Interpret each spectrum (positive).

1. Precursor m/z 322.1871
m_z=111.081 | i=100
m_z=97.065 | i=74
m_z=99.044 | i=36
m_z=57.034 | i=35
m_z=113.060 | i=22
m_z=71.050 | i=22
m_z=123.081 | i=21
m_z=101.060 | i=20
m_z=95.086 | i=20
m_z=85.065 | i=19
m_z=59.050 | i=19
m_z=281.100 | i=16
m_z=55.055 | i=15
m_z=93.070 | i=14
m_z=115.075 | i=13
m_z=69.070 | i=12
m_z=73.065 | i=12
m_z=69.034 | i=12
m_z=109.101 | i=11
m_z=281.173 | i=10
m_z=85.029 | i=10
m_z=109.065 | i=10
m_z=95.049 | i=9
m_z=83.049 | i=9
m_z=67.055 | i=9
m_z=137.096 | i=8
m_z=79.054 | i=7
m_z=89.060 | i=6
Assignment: Likely formula C14H24O7 ([M+NH4]+, ion C14H28NO7+). Estimated probability 0.84. Observed at 11.1 min.
Assigned peaks: 115.075 C6H11O2+; 113.060 C6H9O2+; 111.081 C7H11O+; 109.101 C8H13+; 109.065 C7H9O+; 101.060 C5H9O2+; 99.044 C5H7O2+; 97.065 C6H9O+; 95.086 C7H11+; 95.049 C6H7O+; 93.070 C7H9+; 89.060 C4H9O2+; 85.065 C5H9O+; 85.029 C4H5O2+; 83.049 C5H7O+; 79.054 C6H7+; 73.065 C4H9O+; 71.050 C4H7O+; 69.070 C5H9+; 69.034 C4H5O+; 67.055 C5H7+; 59.050 C3H7O+; 57.034 C3H5O+; 55.055 C4H7+

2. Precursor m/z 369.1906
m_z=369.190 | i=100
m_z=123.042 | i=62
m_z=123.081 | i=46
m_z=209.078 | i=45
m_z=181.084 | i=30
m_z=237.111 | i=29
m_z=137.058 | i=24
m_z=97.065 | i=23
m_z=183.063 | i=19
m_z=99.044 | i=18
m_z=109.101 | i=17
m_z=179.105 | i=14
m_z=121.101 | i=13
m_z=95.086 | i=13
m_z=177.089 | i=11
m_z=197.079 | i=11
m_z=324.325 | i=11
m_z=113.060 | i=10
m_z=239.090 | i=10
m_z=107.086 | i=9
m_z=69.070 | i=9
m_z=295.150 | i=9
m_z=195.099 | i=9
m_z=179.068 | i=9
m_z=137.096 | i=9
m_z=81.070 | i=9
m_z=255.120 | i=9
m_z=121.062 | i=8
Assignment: Likely formula C17H30O7 ([M+Na]+, ion C17H30NaO7+). Estimated probability 0.79. Observed at 11.1 min.
Assigned peaks: 369.190 C17H30NaO7+ precursor; 295.150 C14H24NaO5+; 255.120 C11H20NaO5+; 239.090 C10H16NaO5+; 237.111 C11H18NaO4+; 209.078 C9H14NaO4+; 197.079 C8H14NaO4+; 195.099 C9H16NaO3+; 183.063 C7H12NaO4+; 181.084 C8H14NaO3+; 179.105 C9H16NaO2+; 179.068 C8H12NaO3+; 177.089 C9H14NaO2+; 137.058 C6H10NaO2+; 123.042 C5H8NaO2+; 121.062 C6H10NaO+; 113.060 C6H9O2+; 109.101 C8H13+; 107.086 C8H11+; 99.044 C5H7O2+; 97.065 C6H9O+; 95.086 C7H11+; 81.070 C6H9+; 69.070 C5H9+

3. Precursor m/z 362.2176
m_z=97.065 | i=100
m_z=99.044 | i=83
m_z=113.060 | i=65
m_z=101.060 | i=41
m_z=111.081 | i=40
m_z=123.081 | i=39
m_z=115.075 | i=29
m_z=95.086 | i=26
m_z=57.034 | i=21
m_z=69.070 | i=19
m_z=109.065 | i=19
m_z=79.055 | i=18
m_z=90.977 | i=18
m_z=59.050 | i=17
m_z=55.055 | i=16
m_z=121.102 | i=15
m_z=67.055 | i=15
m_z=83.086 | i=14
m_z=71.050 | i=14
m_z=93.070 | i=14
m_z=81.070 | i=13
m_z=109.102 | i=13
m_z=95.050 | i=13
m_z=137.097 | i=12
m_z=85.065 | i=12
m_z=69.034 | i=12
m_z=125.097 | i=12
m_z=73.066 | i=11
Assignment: Likely formula C17H28O7 ([M+NH4]+, ion C17H32NO7+). Estimated probability 0.86. Observed at 11.0 min.
Assigned peaks: 125.097 C8H13O+; 115.075 C6H11O2+; 113.060 C6H9O2+; 111.081 C7H11O+; 109.102 C8H13+; 109.065 C7H9O+; 101.060 C5H9O2+; 99.044 C5H7O2+; 97.065 C6H9O+; 95.086 C7H11+; 95.050 C6H7O+; 93.070 C7H9+; 85.065 C5H9O+; 83.086 C6H11+; 81.070 C6H9+; 79.055 C6H7+; 73.066 C4H9O+; 71.050 C4H7O+; 69.070 C5H9+; 69.034 C4H5O+; 67.055 C5H7+; 59.050 C3H7O+; 57.034 C3H5O+; 55.055 C4H7+

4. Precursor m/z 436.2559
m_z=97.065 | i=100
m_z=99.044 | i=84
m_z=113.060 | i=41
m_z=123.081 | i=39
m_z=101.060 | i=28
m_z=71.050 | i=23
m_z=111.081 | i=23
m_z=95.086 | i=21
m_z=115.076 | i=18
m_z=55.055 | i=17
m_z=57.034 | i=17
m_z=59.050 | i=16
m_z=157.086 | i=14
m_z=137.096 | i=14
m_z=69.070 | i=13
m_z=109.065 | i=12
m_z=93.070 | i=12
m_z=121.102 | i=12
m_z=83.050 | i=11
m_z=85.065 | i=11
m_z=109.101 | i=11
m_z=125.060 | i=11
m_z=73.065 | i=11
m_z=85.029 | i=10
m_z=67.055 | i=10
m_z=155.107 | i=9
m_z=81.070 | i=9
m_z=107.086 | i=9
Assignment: Likely formula C20H34O9 ([M+NH4]+, ion C20H38NO9+). Estimated probability 0.85. Observed at 11.1 min.
Assigned peaks: 157.086 C8H13O3+; 155.107 C9H15O2+; 125.060 C7H9O2+; 115.076 C6H11O2+; 113.060 C6H9O2+; 111.081 C7H11O+; 109.101 C8H13+; 109.065 C7H9O+; 107.086 C8H11+; 101.060 C5H9O2+; 99.044 C5H7O2+; 97.065 C6H9O+; 95.086 C7H11+; 93.070 C7H9+; 85.065 C5H9O+; 85.029 C4H5O2+; 83.050 C5H7O+; 81.070 C6H9+; 73.065 C4H9O+; 71.050 C4H7O+; 69.070 C5H9+; 67.055 C5H7+; 59.050 C3H7O+; 57.034 C3H5O+; 55.055 C4H7+

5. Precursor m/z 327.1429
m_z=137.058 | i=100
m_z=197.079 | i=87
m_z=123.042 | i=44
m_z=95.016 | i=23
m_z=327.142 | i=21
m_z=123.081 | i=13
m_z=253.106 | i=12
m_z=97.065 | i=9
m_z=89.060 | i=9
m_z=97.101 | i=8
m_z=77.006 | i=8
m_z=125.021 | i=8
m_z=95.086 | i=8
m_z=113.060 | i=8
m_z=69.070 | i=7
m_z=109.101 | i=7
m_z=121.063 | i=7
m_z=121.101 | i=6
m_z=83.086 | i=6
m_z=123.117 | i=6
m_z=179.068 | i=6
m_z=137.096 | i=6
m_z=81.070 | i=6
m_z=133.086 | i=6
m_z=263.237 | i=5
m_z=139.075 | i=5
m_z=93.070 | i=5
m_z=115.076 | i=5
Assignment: Likely formula C14H24O7 ([M+Na]+, ion C14H24NaO7+). Estimated probability 0.76. Observed at 11.1 min.
Assigned peaks: 327.142 C14H24NaO7+ precursor; 253.106 C11H18NaO5+; 197.079 C8H14NaO4+; 179.068 C8H12NaO3+; 139.075 C8H11O2+; 137.058 C6H10NaO2+; 133.086 C6H13O3+; 125.021 C4H6NaO3+; 123.117 C9H15+; 123.042 C5H8NaO2+; 121.063 C6H10NaO+; 115.076 C6H11O2+; 113.060 C6H9O2+; 109.101 C8H13+; 97.101 C7H13+; 97.065 C6H9O+; 95.086 C7H11+; 93.070 C7H9+; 89.060 C4H9O2+; 83.086 C6H11+; 81.070 C6H9+; 69.070 C5H9+

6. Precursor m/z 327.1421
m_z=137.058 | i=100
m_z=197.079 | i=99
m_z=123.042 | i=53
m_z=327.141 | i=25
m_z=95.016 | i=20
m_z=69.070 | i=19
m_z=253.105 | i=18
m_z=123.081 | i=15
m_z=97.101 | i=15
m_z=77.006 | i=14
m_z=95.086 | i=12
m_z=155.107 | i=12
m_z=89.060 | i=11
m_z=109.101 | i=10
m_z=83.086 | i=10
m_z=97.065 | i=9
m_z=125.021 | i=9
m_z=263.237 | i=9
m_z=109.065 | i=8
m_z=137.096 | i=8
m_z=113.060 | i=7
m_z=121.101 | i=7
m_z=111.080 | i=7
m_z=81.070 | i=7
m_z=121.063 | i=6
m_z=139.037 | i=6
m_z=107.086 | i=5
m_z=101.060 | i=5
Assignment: Likely formula C14H24O7 ([M+Na]+, ion C14H24NaO7+). Estimated probability 0.76. Observed at 11.0 min.
Assigned peaks: 327.141 C14H24NaO7+ precursor; 253.105 C11H18NaO5+; 197.079 C8H14NaO4+; 155.107 C9H15O2+; 139.037 C5H8NaO3+; 137.058 C6H10NaO2+; 125.021 C4H6NaO3+; 123.042 C5H8NaO2+; 121.063 C6H10NaO+; 113.060 C6H9O2+; 111.080 C7H11O+; 109.101 C8H13+; 109.065 C7H9O+; 107.086 C8H11+; 101.060 C5H9O2+; 97.101 C7H13+; 97.065 C6H9O+; 95.086 C7H11+; 89.060 C4H9O2+; 83.086 C6H11+; 81.070 C6H9+; 69.070 C5H9+

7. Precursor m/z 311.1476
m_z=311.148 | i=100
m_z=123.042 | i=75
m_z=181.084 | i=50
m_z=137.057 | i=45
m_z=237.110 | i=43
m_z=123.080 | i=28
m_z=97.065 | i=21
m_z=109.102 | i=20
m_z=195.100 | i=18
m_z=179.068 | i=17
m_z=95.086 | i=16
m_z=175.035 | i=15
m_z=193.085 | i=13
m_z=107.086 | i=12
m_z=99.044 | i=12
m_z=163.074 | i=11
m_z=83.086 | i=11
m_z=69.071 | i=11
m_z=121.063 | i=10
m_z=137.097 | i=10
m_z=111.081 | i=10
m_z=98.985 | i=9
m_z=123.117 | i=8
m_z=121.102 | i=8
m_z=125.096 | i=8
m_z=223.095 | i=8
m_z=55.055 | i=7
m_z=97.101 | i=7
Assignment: Likely formula C14H24O6 ([M+Na]+, ion C14H24NaO6+). Estimated probability 0.83. Observed at 11.0 min.
Assigned peaks: 311.148 C14H24NaO6+ precursor; 237.110 C11H18NaO4+; 223.095 C10H16NaO4+; 195.100 C9H16NaO3+; 193.085 C9H14NaO3+; 181.084 C8H14NaO3+; 179.068 C8H12NaO3+; 163.074 C8H12NaO2+; 137.057 C6H10NaO2+; 125.096 C8H13O+; 123.117 C9H15+; 123.042 C5H8NaO2+; 121.063 C6H10NaO+; 111.081 C7H11O+; 109.102 C8H13+; 107.086 C8H11+; 99.044 C5H7O2+; 97.101 C7H13+; 97.065 C6H9O+; 95.086 C7H11+; 83.086 C6H11+; 69.071 C5H9+; 55.055 C4H7+

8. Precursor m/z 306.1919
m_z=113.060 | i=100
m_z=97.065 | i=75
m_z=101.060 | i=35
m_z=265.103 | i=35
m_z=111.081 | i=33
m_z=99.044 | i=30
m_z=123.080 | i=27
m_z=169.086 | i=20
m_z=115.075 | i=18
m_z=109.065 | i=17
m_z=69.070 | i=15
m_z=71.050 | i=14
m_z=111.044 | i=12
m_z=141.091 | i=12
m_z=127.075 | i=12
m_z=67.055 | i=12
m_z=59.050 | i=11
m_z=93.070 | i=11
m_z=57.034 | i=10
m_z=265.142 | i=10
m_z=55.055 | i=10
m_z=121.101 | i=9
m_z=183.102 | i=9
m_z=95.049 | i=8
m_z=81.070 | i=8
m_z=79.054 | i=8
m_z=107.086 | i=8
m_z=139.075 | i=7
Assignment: Likely formula C14H24O6 ([M+NH4]+, ion C14H28NO6+). A better scan would help confirm this. Estimated probability 0.72. Observed at 11.1 min.
Assigned peaks: 141.091 C8H13O2+; 139.075 C8H11O2+; 127.075 C7H11O2+; 115.075 C6H11O2+; 113.060 C6H9O2+; 111.081 C7H11O+; 111.044 C6H7O2+; 109.065 C7H9O+; 107.086 C8H11+; 101.060 C5H9O2+; 99.044 C5H7O2+; 97.065 C6H9O+; 95.049 C6H7O+; 93.070 C7H9+; 81.070 C6H9+; 79.054 C6H7+; 71.050 C4H7O+; 69.070 C5H9+; 67.055 C5H7+; 59.050 C3H7O+; 57.034 C3H5O+; 55.055 C4H7+

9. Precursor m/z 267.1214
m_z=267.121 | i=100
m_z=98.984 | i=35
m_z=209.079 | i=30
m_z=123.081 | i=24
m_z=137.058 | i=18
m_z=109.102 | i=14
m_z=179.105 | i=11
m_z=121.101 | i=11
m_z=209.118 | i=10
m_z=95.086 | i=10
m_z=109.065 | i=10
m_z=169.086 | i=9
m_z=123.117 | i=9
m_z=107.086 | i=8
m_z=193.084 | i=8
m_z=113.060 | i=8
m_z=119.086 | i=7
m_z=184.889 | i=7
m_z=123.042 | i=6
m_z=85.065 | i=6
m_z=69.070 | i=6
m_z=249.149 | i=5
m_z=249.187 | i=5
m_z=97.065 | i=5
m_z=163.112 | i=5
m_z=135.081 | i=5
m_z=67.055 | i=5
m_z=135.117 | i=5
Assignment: Likely formula C12H20O5 ([M+Na]+, ion C12H20NaO5+). A better scan would help confirm this. Estimated probability 0.72. Observed at 11.1 min.
Assigned peaks: 267.121 C12H20NaO5+ precursor; 209.118 C12H17O3+; 209.079 C9H14NaO4+; 193.084 C9H14NaO3+; 179.105 C9H16NaO2+; 169.086 C9H13O3+; 163.112 C11H15O+; 137.058 C6H10NaO2+; 135.117 C10H15+; 135.081 C9H11O+; 123.117 C9H15+; 123.042 C5H8NaO2+; 119.086 C9H11+; 113.060 C6H9O2+; 109.102 C8H13+; 109.065 C7H9O+; 107.086 C8H11+; 97.065 C6H9O+; 95.086 C7H11+; 85.065 C5H9O+; 69.070 C5H9+; 67.055 C5H7+

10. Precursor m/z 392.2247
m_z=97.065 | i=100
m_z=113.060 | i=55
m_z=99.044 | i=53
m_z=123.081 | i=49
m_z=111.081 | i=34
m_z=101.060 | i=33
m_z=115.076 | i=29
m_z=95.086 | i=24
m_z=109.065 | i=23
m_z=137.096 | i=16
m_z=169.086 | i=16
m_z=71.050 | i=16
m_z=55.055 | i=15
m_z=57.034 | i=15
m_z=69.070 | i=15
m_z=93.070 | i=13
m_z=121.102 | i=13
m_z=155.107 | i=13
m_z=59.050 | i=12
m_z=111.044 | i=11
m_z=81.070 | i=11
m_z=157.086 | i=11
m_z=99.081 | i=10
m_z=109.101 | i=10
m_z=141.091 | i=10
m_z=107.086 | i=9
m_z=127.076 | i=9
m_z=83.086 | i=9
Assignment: Fragments with one fitting formula: 155.107 C9H15O2+, 127.076 C7H11O2+, 115.076 C6H11O2+, 111.081 C7H11O+, 111.044 C6H7O2+, 109.101 C8H13+, 109.065 C7H9O+, 107.086 C8H11+, 99.044 C5H7O2+, 97.065 C6H9O+, 95.086 C7H11+, 93.070 C7H9+, 83.086 C6H11+, 81.070 C6H9+, 71.050 C4H7O+, 69.070 C5H9+, 59.050 C3H7O+, 57.034 C3H5O+, 55.055 C4H7+. Candidate ion formulas, none certain: C25H30NO3+ 0.30; C22H34NO3S+ 0.09. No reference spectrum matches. Observed at 11.0 min.

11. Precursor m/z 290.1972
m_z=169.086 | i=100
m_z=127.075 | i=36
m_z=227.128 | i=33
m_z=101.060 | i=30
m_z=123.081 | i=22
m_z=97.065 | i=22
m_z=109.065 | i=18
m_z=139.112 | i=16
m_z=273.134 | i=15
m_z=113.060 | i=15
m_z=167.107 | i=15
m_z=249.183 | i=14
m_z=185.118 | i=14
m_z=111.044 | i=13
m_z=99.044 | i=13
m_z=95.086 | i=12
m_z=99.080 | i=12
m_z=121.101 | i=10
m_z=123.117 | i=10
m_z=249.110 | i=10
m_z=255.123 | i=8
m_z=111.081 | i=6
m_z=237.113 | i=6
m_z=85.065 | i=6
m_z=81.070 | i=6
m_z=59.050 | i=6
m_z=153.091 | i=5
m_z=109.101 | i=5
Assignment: Likely formula C14H24O5 ([M+NH4]+, ion C14H28NO5+). Estimated probability 0.89. Observed at 11.1 min.
Assigned peaks: 227.128 C12H19O4+; 185.118 C10H17O3+; 153.091 C9H13O2+; 139.112 C9H15O+; 127.075 C7H11O2+; 123.117 C9H15+; 113.060 C6H9O2+; 111.081 C7H11O+; 111.044 C6H7O2+; 109.101 C8H13+; 109.065 C7H9O+; 101.060 C5H9O2+; 99.080 C6H11O+; 99.044 C5H7O2+; 97.065 C6H9O+; 95.086 C7H11+; 85.065 C5H9O+; 81.070 C6H9+; 59.050 C3H7O+

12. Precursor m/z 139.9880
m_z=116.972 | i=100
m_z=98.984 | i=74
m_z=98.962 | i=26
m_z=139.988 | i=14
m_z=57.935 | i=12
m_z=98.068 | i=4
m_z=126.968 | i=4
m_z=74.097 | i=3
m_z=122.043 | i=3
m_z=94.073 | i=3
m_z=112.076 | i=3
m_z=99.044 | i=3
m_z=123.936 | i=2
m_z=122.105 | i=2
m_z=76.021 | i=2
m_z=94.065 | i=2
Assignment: Reads as inorganic or metal-containing ion. Estimated probability 0.80. Observed at 11.0 min.

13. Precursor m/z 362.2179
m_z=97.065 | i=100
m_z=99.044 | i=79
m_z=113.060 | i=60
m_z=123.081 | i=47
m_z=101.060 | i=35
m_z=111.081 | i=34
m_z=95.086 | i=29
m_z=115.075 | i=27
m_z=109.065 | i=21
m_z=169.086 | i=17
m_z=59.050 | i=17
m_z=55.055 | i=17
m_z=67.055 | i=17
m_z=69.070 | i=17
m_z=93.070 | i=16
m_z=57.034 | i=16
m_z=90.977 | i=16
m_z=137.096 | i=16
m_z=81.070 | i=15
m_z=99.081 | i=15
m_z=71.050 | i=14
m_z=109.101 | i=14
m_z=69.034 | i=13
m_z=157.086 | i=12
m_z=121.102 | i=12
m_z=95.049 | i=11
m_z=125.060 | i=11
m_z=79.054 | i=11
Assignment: Likely formula C17H28O7 ([M+NH4]+, ion C17H32NO7+). Estimated probability 0.86. Observed at 11.1 min.
Assigned peaks: 169.086 C9H13O3+; 157.086 C8H13O3+; 125.060 C7H9O2+; 115.075 C6H11O2+; 113.060 C6H9O2+; 111.081 C7H11O+; 109.101 C8H13+; 109.065 C7H9O+; 101.060 C5H9O2+; 99.081 C6H11O+; 99.044 C5H7O2+; 97.065 C6H9O+; 95.086 C7H11+; 95.049 C6H7O+; 93.070 C7H9+; 81.070 C6H9+; 79.054 C6H7+; 71.050 C4H7O+; 69.070 C5H9+; 69.034 C4H5O+; 67.055 C5H7+; 59.050 C3H7O+; 57.034 C3H5O+; 55.055 C4H7+

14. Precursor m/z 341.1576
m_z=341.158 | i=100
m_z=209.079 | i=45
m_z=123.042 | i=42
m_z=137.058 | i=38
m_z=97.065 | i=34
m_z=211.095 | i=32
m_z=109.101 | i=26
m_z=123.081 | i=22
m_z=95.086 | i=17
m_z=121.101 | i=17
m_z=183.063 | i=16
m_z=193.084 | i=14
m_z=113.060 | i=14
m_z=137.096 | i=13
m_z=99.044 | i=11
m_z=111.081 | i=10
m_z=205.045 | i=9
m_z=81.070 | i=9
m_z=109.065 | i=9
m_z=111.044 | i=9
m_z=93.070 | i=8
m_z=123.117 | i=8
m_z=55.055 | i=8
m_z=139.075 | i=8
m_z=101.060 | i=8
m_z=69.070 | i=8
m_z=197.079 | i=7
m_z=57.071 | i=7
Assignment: Likely formula C15H26O7 ([M+Na]+, ion C15H26NaO7+). Estimated probability 0.74. Observed at 11.0 min.
Assigned peaks: 341.158 C15H26NaO7+ precursor; 211.095 C9H16NaO4+; 209.079 C9H14NaO4+; 197.079 C8H14NaO4+; 193.084 C9H14NaO3+; 183.063 C7H12NaO4+; 139.075 C8H11O2+; 137.058 C6H10NaO2+; 123.117 C9H15+; 123.042 C5H8NaO2+; 113.060 C6H9O2+; 111.081 C7H11O+; 111.044 C6H7O2+; 109.101 C8H13+; 109.065 C7H9O+; 101.060 C5H9O2+; 99.044 C5H7O2+; 97.065 C6H9O+; 95.086 C7H11+; 93.070 C7H9+; 81.070 C6H9+; 69.070 C5H9+; 57.071 C4H9+; 55.055 C4H7+

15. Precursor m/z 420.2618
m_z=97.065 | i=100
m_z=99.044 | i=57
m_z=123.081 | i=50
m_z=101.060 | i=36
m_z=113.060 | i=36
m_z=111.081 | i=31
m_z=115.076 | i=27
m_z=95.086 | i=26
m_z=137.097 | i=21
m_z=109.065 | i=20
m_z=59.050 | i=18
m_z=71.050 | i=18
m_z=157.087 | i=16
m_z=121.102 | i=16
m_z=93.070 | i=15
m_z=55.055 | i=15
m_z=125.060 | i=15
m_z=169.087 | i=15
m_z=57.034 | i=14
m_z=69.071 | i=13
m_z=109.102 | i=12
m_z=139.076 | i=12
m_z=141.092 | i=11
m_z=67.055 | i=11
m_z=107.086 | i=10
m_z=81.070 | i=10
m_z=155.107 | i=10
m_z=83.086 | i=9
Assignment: Fragments with one fitting formula: 157.087 C8H13O3+, 155.107 C9H15O2+, 141.092 C8H13O2+, 125.060 C7H9O2+, 111.081 C7H11O+, 109.102 C8H13+, 109.065 C7H9O+, 107.086 C8H11+, 101.060 C5H9O2+, 97.065 C6H9O+, 95.086 C7H11+, 93.070 C7H9+, 83.086 C6H11+, 81.070 C6H9+, 71.050 C4H7O+, 69.071 C5H9+, 67.055 C5H7+, 59.050 C3H7O+, 57.034 C3H5O+, 55.055 C4H7+. Candidate ion formulas, none certain: C20H38NO8+ 0.25. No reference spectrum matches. Observed at 11.1 min.

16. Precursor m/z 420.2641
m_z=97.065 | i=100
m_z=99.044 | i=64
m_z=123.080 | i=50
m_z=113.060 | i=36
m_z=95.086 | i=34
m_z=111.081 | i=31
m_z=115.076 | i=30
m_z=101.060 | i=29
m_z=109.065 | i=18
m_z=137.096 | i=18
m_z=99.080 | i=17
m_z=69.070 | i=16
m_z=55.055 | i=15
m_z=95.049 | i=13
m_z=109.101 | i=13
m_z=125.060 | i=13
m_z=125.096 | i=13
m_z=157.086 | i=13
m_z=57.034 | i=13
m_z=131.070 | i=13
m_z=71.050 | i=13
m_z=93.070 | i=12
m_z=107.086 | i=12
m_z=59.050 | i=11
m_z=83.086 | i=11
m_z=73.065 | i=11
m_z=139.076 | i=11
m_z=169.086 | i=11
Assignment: Fragments with one fitting formula: 131.070 C6H11O3+, 125.096 C8H13O+, 125.060 C7H9O2+, 115.076 C6H11O2+, 113.060 C6H9O2+, 111.081 C7H11O+, 109.101 C8H13+, 107.086 C8H11+, 99.044 C5H7O2+, 97.065 C6H9O+, 95.086 C7H11+, 95.049 C6H7O+, 93.070 C7H9+, 83.086 C6H11+, 73.065 C4H9O+, 71.050 C4H7O+, 69.070 C5H9+, 59.050 C3H7O+, 57.034 C3H5O+, 55.055 C4H7+. No formula scored well. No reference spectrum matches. Observed at 11.0 min.

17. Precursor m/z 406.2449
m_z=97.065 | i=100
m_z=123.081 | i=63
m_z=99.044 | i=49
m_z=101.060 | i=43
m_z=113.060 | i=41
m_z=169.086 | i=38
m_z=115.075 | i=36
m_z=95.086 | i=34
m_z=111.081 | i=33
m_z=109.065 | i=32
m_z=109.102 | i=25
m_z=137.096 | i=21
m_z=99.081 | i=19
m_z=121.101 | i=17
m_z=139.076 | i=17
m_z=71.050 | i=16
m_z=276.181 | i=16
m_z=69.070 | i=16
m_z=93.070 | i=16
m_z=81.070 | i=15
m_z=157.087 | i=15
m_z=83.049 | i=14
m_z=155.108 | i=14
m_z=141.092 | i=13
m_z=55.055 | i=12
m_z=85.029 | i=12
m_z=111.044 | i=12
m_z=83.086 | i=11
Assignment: Likely formula C19H32O8 ([M+NH4]+, ion C19H36NO8+). Estimated probability 0.90. Observed at 11.0 min.
Assigned peaks: 276.181 C13H26NO5+; 169.086 C9H13O3+; 157.087 C8H13O3+; 155.108 C9H15O2+; 141.092 C8H13O2+; 139.076 C8H11O2+; 115.075 C6H11O2+; 113.060 C6H9O2+; 111.081 C7H11O+; 111.044 C6H7O2+; 109.102 C8H13+; 109.065 C7H9O+; 101.060 C5H9O2+; 99.081 C6H11O+; 99.044 C5H7O2+; 97.065 C6H9O+; 95.086 C7H11+; 93.070 C7H9+; 85.029 C4H5O2+; 83.086 C6H11+; 83.049 C5H7O+; 81.070 C6H9+; 71.050 C4H7O+; 69.070 C5H9+; 55.055 C4H7+

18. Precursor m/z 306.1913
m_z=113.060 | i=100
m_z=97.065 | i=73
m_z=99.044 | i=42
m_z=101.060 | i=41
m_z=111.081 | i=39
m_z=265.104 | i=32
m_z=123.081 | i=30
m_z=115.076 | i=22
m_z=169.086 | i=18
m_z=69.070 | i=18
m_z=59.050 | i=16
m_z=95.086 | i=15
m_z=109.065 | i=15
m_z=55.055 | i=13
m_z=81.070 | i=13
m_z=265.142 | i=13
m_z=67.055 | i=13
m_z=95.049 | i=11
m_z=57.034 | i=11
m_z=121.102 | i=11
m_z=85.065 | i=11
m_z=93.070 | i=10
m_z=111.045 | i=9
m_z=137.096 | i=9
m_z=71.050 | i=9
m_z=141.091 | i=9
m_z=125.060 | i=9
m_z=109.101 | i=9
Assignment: Likely formula C14H24O6 ([M+NH4]+, ion C14H28NO6+). Estimated probability 0.80. Observed at 11.0 min.
Assigned peaks: 141.091 C8H13O2+; 125.060 C7H9O2+; 115.076 C6H11O2+; 113.060 C6H9O2+; 111.081 C7H11O+; 111.045 C6H7O2+; 109.101 C8H13+; 109.065 C7H9O+; 101.060 C5H9O2+; 99.044 C5H7O2+; 97.065 C6H9O+; 95.086 C7H11+; 95.049 C6H7O+; 93.070 C7H9+; 85.065 C5H9O+; 81.070 C6H9+; 71.050 C4H7O+; 69.070 C5H9+; 67.055 C5H7+; 59.050 C3H7O+; 57.034 C3H5O+; 55.055 C4H7+

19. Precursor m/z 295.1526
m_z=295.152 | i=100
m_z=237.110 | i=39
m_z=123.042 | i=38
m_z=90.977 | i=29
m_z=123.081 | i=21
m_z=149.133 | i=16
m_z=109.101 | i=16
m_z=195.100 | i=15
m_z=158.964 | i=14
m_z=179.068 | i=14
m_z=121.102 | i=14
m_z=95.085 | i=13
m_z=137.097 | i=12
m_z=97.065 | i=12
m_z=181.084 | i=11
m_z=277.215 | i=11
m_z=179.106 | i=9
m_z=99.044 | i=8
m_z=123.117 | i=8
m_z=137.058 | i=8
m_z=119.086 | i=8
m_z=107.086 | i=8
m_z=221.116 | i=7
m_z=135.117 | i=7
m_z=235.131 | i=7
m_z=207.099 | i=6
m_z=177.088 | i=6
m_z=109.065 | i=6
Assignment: Likely formula C14H24O5 ([M+Na]+, ion C14H24NaO5+). Estimated probability 0.74. Observed at 11.1 min.
Assigned peaks: 295.152 C14H24NaO5+ precursor; 237.110 C11H18NaO4+; 235.131 C12H20NaO3+; 221.116 C11H18NaO3+; 207.099 C10H16NaO3+; 195.100 C9H16NaO3+; 181.084 C8H14NaO3+; 179.068 C8H12NaO3+; 177.088 C9H14NaO2+; 149.133 C11H17+; 137.058 C6H10NaO2+; 135.117 C10H15+; 123.117 C9H15+; 123.042 C5H8NaO2+; 119.086 C9H11+; 109.101 C8H13+; 109.065 C7H9O+; 107.086 C8H11+; 99.044 C5H7O2+; 97.065 C6H9O+; 95.085 C7H11+

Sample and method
Sample origin: Mus musculus
Mass spectrometer: Q Exactive
Preparation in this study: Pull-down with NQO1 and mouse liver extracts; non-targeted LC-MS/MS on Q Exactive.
Material: liver extract
Dataset: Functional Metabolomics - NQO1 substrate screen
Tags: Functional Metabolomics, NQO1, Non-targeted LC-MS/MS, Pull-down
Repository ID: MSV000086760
